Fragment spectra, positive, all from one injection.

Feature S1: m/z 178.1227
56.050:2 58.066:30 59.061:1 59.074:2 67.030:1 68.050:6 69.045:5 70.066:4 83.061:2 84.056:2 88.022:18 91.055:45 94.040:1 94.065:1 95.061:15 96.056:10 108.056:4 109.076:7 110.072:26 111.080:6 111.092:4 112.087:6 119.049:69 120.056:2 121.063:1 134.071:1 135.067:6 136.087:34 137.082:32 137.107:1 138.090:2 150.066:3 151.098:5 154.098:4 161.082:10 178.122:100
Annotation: Ion formula probably C11H16NO+. The call may need more than this one scan. Observed at 586 s.

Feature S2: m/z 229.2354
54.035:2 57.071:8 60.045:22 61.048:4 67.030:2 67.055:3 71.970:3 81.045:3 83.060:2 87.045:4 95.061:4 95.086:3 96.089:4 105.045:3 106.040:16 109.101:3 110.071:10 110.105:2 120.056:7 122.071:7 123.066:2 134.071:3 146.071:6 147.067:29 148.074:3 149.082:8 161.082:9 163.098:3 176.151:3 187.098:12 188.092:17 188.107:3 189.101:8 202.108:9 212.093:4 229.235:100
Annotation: Ion formula probably C14H30NO+. The selected precursor is its M+1 isotope peak. Observed at 685 s.

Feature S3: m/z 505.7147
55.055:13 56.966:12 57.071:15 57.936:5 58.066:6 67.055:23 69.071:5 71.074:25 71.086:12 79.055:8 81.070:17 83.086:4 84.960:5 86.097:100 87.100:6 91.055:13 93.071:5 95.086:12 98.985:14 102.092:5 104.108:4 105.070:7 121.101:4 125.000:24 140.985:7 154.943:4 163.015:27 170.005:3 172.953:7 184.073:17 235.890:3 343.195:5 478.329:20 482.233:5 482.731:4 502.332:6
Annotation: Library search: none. No formula scored well. Fragments with one fitting formula: 105.070 C8H9+, 102.092 C5H12NO+, 95.086 C7H11+, 93.071 C7H9+, 91.055 C7H7+, 86.097 C5H12N+, 81.070 C6H9+, 79.055 C6H7+, 71.086 C5H11+, 69.071 C5H9+, 67.055 C5H7+, 58.066 C3H8N+, 57.071 C4H9+, 55.055 C4H7+. Observed at 728 s.

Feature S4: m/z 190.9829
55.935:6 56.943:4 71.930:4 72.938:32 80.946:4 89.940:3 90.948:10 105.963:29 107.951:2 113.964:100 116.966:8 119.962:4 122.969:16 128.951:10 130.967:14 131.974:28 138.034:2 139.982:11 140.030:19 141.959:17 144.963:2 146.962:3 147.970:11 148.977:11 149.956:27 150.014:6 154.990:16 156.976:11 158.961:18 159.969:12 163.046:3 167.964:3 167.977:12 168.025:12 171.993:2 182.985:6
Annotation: Reads as inorganic or metal-containing ion. Estimated probability 0.80. Observed at 737 s.

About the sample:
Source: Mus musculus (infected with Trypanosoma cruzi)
Mass spectrometer: Q Exactive
Study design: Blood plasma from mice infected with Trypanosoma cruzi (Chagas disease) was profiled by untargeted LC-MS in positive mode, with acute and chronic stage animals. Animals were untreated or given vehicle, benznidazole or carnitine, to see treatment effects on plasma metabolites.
Sample metadata: extract: methanol (100%); method: polar C18, positive mode, Q Exactive; treatment: benznidazole; latitude and longitude as deposited: 35.19 N, 97.44 W; health: chronic Chagas disease; material: blood plasma
Project: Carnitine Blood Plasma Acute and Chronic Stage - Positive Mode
